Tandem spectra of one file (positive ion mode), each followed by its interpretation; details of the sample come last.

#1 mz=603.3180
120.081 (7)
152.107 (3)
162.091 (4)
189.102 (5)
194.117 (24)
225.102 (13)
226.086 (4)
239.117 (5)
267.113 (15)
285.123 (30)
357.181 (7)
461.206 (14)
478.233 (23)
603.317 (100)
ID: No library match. No confident formula. Fragments with one fitting formula: 152.107 C9H14NO+, 120.081 C8H10N+. It comes off at 346 s.

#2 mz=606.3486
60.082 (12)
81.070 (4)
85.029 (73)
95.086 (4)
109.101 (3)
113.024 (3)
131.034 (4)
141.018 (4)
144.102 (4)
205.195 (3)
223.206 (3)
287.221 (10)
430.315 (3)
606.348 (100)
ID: C29H52NO12+; most likely C29H51NO12 as [M+H]+. No structure assigned. (p = 0.85). It comes off at 360 s.
Candidates for C29H51NO12 [M+H]+, with the chance of each: C[N+](C)(C)CC(CC(=O)[O-])OC(=O)CCCCCCCCCCCCCCC(=O)OC1OC(C(=O)O)C(O)C(O)C1O (in silico): 0.19; not listed: 0.81

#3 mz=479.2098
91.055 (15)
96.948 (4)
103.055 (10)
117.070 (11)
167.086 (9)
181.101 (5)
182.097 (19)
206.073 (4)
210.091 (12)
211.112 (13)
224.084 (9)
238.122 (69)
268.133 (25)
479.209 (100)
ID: C28H32ClN2O3+; most likely C28H31ClN2O3 as [M+H]+. No structure assigned. Class: Benzene and substituted derivatives. (p = 0.95). It comes off at 352 s.

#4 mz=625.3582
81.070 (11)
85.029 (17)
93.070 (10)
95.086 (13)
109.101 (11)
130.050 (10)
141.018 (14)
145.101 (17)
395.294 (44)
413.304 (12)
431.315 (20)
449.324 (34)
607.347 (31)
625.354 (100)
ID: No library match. No confident formula. Fragments with one fitting formula: 145.101 C11H13+, 109.101 C8H13+, 95.086 C7H11+, 85.029 C4H5O2+, 81.070 C6H9+. It comes off at 367 s.

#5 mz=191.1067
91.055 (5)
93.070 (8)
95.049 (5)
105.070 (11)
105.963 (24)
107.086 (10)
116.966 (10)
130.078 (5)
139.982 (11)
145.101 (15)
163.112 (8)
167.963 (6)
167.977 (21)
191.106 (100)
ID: Composition C12H15O2+; not identified further. (p = 0.99). It comes off at 350 s.
Candidates for C12H14O2 [M+H]+, with the chance of each: Ligustilide, CCCC=C1OC(=O)C2=C1CCC=C2: 0.11; not listed: 0.89

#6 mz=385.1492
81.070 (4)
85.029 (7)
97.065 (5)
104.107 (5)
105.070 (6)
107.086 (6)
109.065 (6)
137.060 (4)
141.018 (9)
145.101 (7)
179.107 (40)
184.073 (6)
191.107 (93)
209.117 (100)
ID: C18H25O9+; most likely C18H24O9 as [M+H]+. No structure assigned. (p = 0.77). It comes off at 350 s.

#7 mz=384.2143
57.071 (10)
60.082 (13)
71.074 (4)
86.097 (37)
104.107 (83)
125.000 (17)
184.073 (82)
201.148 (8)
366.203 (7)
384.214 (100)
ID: A weak lead: LPC 8:0, C16H34NO7P, [M+H]+. (p = 0.62). It comes off at 347 s.

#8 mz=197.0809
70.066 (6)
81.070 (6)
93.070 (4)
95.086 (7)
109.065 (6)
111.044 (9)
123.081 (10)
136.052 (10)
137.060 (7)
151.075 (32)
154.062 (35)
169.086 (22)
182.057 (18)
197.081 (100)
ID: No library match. No confident formula. Neutral losses: CO to 169.086, CH2O2 to 151.075, C2H4O2 to 137.060, C2H2O3 to 123.081. Fragments with one fitting formula: 123.081 C8H11O+, 111.044 C6H7O2+, 109.065 C7H9O+, 95.086 C7H11+, 81.070 C6H9+. It comes off at 362 s.

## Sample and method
Source: Homo sapiens
Study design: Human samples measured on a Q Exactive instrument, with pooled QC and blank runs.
Method: Q Exactive
Study: data grenoble-08-06-2020-blabla
Keywords: chu
MassIVE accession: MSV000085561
